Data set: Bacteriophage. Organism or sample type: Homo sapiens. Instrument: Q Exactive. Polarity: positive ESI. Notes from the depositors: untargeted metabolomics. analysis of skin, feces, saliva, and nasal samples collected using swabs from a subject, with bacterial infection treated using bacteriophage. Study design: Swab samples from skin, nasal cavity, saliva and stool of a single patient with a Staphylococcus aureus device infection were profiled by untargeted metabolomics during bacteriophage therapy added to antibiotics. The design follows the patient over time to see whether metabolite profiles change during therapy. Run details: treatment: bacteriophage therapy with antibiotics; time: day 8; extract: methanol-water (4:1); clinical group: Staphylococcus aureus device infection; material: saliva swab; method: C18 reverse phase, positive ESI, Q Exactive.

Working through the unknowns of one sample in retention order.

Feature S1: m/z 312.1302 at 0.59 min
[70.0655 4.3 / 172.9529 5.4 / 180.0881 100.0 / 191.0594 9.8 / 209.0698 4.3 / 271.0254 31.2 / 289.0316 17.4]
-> Best ion formula, uncertain: C12H18N5O5+. Confidence 0.70.
Peak assignments: 70.0655 C4H8N+; 180.0881 C7H10N5O+
Ranked candidates for C12H17N5O5 [M+H]+: 0.25 N2,N2-Dimethylguanosine, CN(C)c1nc2c(ncn2C2OC(CO)C(O)C2O)c(=O)[nH]1; 0.75 other

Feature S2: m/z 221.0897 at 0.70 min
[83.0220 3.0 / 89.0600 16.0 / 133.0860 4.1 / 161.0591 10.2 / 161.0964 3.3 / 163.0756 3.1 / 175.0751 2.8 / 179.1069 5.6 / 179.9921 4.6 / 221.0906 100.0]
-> Ion formula C9H14N2NaO3+; adduct and structure open. Another ion of the same compound would help confirm this.

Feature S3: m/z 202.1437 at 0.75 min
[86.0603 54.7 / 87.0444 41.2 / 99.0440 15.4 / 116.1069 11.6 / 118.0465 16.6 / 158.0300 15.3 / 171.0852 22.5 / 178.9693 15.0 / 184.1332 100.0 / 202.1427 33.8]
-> Likely formula C10H19NO3 ([M+H]+, ion C10H20NO3+). Confidence 0.87.
Peak assignments: 86.0603 C4H8NO+; 87.0444 C4H7O2+; 99.0440 C5H7O2+; 116.1069 C6H14NO+; 184.1332 C10H18NO2+; 202.1427 C10H20NO3+ (precursor)

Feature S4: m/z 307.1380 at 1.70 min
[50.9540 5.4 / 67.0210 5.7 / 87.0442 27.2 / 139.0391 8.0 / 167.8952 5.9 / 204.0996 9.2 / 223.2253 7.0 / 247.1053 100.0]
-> By mass alone: 139.0391 C7H7O3+, 87.0442 C4H7O2+. No formula scored well. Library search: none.

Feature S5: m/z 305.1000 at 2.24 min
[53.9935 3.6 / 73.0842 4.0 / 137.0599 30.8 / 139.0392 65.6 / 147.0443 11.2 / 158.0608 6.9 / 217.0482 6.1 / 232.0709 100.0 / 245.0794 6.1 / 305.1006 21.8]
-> By mass alone: 139.0392 C7H7O3+, 137.0599 C8H9O2+. Formula candidates: C11H22KO7+ (score 0.18, explains 83%); C9H22O9P+ (score 0.09, explains 77%). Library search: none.

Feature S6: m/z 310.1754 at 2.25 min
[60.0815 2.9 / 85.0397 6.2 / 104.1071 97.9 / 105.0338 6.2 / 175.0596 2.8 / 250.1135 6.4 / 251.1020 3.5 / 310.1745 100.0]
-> By mass alone: 104.1071 C5H14NO+, 85.0397 C3H5N2O+. Formula candidates: C15H24N3O4+ (score 0.18, explains 70%). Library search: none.

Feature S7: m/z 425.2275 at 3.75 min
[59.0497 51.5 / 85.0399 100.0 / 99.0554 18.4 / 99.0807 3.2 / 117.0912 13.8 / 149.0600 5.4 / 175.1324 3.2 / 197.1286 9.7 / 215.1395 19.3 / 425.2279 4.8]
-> By mass alone: 117.0912 C6H13O2+, 99.0554 C4H7N2O+, 85.0399 C3H5N2O+, 59.0497 C3H7O+. Formula candidates: C21H33N2O7+ (score 0.22, explains 100%). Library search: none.

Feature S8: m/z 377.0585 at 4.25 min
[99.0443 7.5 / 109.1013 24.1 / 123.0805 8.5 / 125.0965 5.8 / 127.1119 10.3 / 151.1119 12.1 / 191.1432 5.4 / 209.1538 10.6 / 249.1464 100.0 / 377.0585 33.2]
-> By mass alone: 151.1119 C10H15O+, 127.1119 C8H15O+, 125.0965 C8H13O+, 123.0805 C8H11O+, 109.1013 C8H13+, 99.0443 C5H7O2+. No formula scored well. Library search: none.

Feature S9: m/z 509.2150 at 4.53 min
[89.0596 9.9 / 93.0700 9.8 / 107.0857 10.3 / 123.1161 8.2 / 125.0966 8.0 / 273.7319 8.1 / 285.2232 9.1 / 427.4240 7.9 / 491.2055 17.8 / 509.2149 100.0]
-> Best ion formula, uncertain: C27H34NaO8+. Confidence 0.86.
Peak assignments: 93.0700 C7H9+; 107.0857 C8H11+; 123.1161 C9H15+; 125.0966 C8H13O+; 491.2055 C27H32NaO7+; 509.2149 C27H34NaO8+ (precursor)

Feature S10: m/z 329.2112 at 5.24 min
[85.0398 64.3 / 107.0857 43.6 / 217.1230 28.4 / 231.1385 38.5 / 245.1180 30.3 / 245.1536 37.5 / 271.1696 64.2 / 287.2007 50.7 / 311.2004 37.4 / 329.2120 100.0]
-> Ion formula C21H29O3+; adduct and structure open. Confidence 1.00.
Peak assignments: 107.0857 C8H11+; 217.1230 C14H17O2+; 231.1385 C15H19O2+; 245.1180 C15H17O3+; 245.1536 C16H21O2+; 271.1696 C18H23O2+; 287.2007 C19H27O2+; 311.2004 C21H27O2+; 329.2120 C21H29O3+ (precursor)

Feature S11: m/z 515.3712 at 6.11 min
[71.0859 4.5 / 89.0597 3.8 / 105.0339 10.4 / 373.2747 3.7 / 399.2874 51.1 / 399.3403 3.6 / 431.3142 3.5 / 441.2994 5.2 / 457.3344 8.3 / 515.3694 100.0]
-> By mass alone: 89.0597 C4H9O2+, 71.0859 C5H11+. Formula candidates: C30H52NaO5+ (score 0.12, explains 63%). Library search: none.

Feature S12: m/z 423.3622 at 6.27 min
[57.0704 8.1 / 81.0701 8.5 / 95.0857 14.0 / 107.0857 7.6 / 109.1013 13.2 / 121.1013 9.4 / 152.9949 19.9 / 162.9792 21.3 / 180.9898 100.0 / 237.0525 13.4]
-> Ion formula C30H47O+; adduct and structure open. Another ion of the same compound would help confirm this. Much of the strong signal is not assigned to this ion.

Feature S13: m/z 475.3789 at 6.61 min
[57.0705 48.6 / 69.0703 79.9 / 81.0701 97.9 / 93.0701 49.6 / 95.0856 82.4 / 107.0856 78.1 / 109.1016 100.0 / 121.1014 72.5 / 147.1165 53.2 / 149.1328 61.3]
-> Likely formula C30H50O4 ([M+H]+, ion C30H51O4+). Confidence 0.75.
Peak assignments: 57.0705 C4H9+; 69.0703 C5H9+; 81.0701 C6H9+; 93.0701 C7H9+; 95.0856 C7H11+; 107.0856 C8H11+; 109.1016 C8H13+; 121.1014 C9H13+; 147.1165 C11H15+; 149.1328 C11H17+

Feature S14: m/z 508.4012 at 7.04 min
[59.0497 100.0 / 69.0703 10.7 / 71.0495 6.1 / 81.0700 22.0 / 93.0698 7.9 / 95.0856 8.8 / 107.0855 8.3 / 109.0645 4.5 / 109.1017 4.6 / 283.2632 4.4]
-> By mass alone: 107.0855 C8H11+, 95.0856 C7H11+, 93.0698 C7H9+, 81.0700 C6H9+, 71.0495 C4H7O+, 69.0703 C5H9+, 59.0497 C3H7O+. Formula candidates: C30H54NO5+ (score 0.42, explains 87%). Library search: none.
